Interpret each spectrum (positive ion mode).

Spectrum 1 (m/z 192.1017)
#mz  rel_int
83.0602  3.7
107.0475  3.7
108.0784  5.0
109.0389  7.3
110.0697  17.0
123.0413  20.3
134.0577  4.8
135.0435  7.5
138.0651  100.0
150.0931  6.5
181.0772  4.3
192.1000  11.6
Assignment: Ion formula C11H14NO2+; adduct and structure open. This scan alone may not settle the call. Much of the strong signal is not assigned to this ion. tR 2.6 min.

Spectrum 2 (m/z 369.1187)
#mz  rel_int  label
117.0329  6.8  C8H5O+
135.0420  16.0
145.0274  23.9  C9H5O2+
163.0382  100.0  C9H7O3+
164.0421  8.7
Assignment: C17H21O9+; most likely C17H20O9 as [M+H]+. No structure assigned. Likely class: Cinnamic acids and derivatives. tR 3.0 min.
Candidates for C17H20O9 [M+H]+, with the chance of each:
0.30 Methyl chlorogenate, COC(=O)C1(O)CC(O)C(O)C(OC(=O)C=Cc2ccc(O)c(O)c2)C1
0.11 Methyl-4-O-caffeoylquinate, COC(=O)C1(O)CC(O)C(OC(=O)C=Cc2ccc(O)c(O)c2)C(O)C1
0.07 3-O-caffeoyl-1-methylquinic acid, COC1(C(=O)O)CC(O)C(O)C(OC(=O)C=Cc2ccc(O)c(O)c2)C1
0.03 COC1(C(=O)O)CC(O)C(OC(=O)C=Cc2ccc(O)c(O)c2)C(O)C1
0.03 COC1(C(=O)O)CCC(OC(=O)C=Cc2ccc(O)c(O)c2)C(O)C1O
0.46 something else

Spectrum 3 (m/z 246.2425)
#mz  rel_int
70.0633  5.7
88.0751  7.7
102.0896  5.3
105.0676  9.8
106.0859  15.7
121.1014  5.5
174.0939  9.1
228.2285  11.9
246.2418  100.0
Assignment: Ion formula C14H32NO2+; adduct and structure open. This scan alone may not settle the call. tR 5.1 min.

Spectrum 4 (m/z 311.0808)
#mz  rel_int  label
92.0489  9.4  C6H6N+
108.0435  37.1  C6H6NO+
127.0493  3.6
141.0525  5.5
154.0605  11.6  C6H8N3O2+
155.0679  6.9
156.0106  34.7  C6H6NO2S+
156.0761  100.0  C6H10N3O2+
157.0476  3.1
157.0781  6.0
173.0576  9.4
218.0226  8.2  C6H8N3O4S+ (C6H7N lost)
230.0798  4.9
245.1028  11.0  C12H13N4O2+ (H2O2S lost)
311.0805  17.9  C12H15N4O4S+ (precursor)
Assignment: [M+H]+ of C12H14N4O4S, probably Sulfadimethoxine, COc1cc(NS(=O)(=O)c2ccc(N)cc2)nc(OC)n1. tR 4.3 min.
Candidates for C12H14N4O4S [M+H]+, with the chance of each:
0.79 Sulfadimethoxine, COc1cc(NS(=O)(=O)c2ccc(N)cc2)nc(OC)n1
0.09 sulphamoprine, COc1cc(OC)nc(NS(=O)(=O)c2ccc(N)cc2)n1
0.05 Sulfadoxine, COc1ncnc(NS(=O)(=O)c2ccc(N)cc2)c1OC
0.07 something else

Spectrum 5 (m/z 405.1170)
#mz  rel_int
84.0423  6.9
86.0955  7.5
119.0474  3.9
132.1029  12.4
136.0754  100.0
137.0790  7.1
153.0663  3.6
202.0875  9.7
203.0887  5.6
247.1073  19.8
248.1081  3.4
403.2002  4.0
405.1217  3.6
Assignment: By mass alone: 86.0955 C5H12N+. Candidate ion formulas, none certain: C19H16F3N4O3+, score 0.13. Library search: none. tR 3.8 min.

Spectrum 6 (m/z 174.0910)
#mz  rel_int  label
81.0341  5.4  C5H5O+ (C6H7N lost)
93.0583  5.3
106.0664  5.1
107.0716  18.5  C7H9N+•
108.0756  5.3
115.0529  4.8  C9H7+ (C2H5NO lost)
125.0478  15.8
130.0648  15.8  C9H8N+ (C2H4O lost)
131.0702  12.9
132.0805  18.3  C9H10N+ (C2H2O lost)
133.0768  5.2
144.0795  58.9  C10H10N+ (CH2O lost)
145.0731  7.8
146.0925  8.2
157.0813  5.3
158.0863  7.1
174.0914  100.0  C11H12NO+ (precursor)
Assignment: Ion formula probably C11H12NO+. This scan alone may not settle the call. tR 0.6 min.

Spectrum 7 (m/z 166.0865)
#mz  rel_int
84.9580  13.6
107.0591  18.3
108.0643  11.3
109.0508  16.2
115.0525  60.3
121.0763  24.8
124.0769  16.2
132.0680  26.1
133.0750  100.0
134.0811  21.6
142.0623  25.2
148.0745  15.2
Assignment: C9H12NO2+; most likely C9H11NO2 as [M+H]+. No structure assigned. Much of the strong signal is not assigned to this ion. tR 3.0 min.

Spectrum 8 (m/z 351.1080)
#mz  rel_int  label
117.0330  14.6  C8H5O+
145.0277  65.7  C9H5O2+
146.0308  5.6
149.0587  13.8  C9H9O2+
163.0403  3.0
177.0541  100.0  C10H9O3+
178.0558  8.6
Assignment: Ion formula C17H19O8+; adduct and structure open. tR 3.9 min.
Candidates, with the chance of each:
0.30 3-O-Feruloylquinic acid, COc1cc(C=CC(=O)OC2CC(O)(C(=O)O)CC(O)C2O)ccc1O as [M+H-H2O]+
0.10 3-Feruloyl-1,5-quinolactone, COc1cc(C=CC(=O)OC2CC3(O)CC(OC3=O)C2O)ccc1O as [M+H]+
0.08 4-Feruloyl-1,5-quinolactone, COc1cc(C=CC(=O)OC2C(O)CC3(O)CC2OC3=O)ccc1O as [M+H]+
0.07 4-Feruloylquinic acid, COc1cc(C=CC(=O)OC2C(O)CC(O)(C(=O)O)CC2O)ccc1O as [M+H-H2O]+
0.04 COc1cc(C=CC(=O)OC2CC(C(=O)O)=CC(O)C2O)ccc1O as [M+H]+
0.41 something else

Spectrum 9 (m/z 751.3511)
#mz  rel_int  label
247.1163  0.9  C11H19O6+
347.1015  0.7
449.1635  1.8
749.3141  1.0
751.3506  100.0  C36H56NaO15+ (precursor)
Assignment: Ion formula probably C36H56NaO15+. Likely class: Prenol lipids. tR 4.6 min.
Candidates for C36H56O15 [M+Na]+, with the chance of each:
0.22 C=C1C2CCC3C4(C)CC(OC5OC(CO)C(O)C(OC6OC(CO)C(O)C(O)C6O)C5OC(=O)CC(C)C)CC(C(=O)O)C4CCC3(C2)C1O
0.78 something else

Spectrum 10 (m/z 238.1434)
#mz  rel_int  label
108.0797  7.4  C7H10N+
109.0647  13.7  C7H9O+
119.0846  7.0  C9H11+
121.0893  7.4
135.1081  4.7
136.1119  30.5  C9H14N+
137.0950  5.8  C9H13O+
148.0742  24.4  C9H10NO+ (C4H10O2 lost)
149.0801  7.5
150.1279  9.1  C10H16N+ (C3H4O3 lost)
162.0883  3.5
178.1228  100.0  C11H16NO+ (C2H4O2 lost)
179.1224  3.3
238.1426  12.4  C13H20NO3+ (precursor)
Assignment: C13H20NO3+; most likely C13H19NO3 as [M+H]+. No structure assigned. tR 5.4 min.

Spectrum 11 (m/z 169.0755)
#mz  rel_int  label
84.9600  1.8
115.0533  31.2  C9H7+ (C2H2N2 lost)
116.0565  1.6
134.0827  3.2
140.0486  2.8  C10H6N+ (CH3N lost)
141.0567  3.0
142.0632  6.4  C10H8N+ (HCN lost)
149.1088  1.7
169.0750  100.0  C11H9N2+ (precursor)
Assignment: [M+H]+ of C11H8N2; best candidate, uncertain: Norharman, c1ccc2c(c1)[nH]c1cnccc12. tR 3.0 min.
Candidates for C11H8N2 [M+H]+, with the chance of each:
0.58 Norharman, c1ccc2c(c1)[nH]c1cnccc12
0.05 5-Carboline, c1ccc2c(c1)[nH]c1ccncc12
0.37 something else

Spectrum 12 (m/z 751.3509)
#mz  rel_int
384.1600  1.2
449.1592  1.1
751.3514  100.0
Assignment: Ion formula probably C36H56NaO15+. This scan alone may not settle the call. tR 4.6 min.
Candidates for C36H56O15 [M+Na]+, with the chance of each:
0.10 C=C1C2CCC3C4(C)CC(OC5OC(CO)C(O)C(OC6OC(CO)C(O)C(O)C6O)C5OC(=O)CC(C)C)CC(C(=O)O)C4CCC3(C2)C1O
0.90 something else

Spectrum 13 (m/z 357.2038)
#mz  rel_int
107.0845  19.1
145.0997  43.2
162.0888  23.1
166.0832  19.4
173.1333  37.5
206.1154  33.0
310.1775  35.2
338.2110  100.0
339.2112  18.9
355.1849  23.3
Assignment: Ion formula C20H30NaO4+; adduct and structure open. This ion alone may not settle the call. tR 5.0 min.

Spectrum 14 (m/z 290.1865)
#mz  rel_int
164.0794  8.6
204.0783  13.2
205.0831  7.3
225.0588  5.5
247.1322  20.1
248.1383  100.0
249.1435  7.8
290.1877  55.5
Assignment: Neutral losses: C3H6 to 248.1383. Candidate ion formulas, none certain: C14H29NO3P+, score 0.10. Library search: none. tR 5.2 min.

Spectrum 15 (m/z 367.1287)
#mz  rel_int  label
130.0659  4.8
135.0454  5.7
145.0293  11.9
159.0909  5.5  C10H11N2+ tryptophan immonium
163.0380  100.0  C9H7O3+ caffeoyl acylium
164.0421  6.5
188.0709  11.2  C11H10NO2+
295.1266  4.5
365.1659  5.7
Assignment: [M+H]+ of C20H18N2O5, probably N-Caffeoyltryptophan, O=C(C=Cc1ccc(O)c(O)c1)NC(Cc1c[nH]c2ccccc12)C(=O)O. tR 4.4 min.
Candidates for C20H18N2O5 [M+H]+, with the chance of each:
0.77 N-Caffeoyltryptophan, O=C(C=Cc1ccc(O)c(O)c1)NC(Cc1c[nH]c2ccccc12)C(=O)O
0.03 NC(Cc1c[nH]c2ccccc12)C(=O)OC(=O)C=Cc1ccc(O)c(O)c1
0.20 something else

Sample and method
Source given for the study: food metagenome
Instrument: maXis
Study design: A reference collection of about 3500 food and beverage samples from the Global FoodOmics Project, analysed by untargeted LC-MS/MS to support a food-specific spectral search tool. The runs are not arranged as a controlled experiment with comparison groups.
Sample metadata: extract: ethanol; material: food and beverage; method: C18 RP-UHPLC, Bruker maXis Impact Q-TOF, positive mode LC-MS/MS
Dataset: Global Foodomics dataset 3500
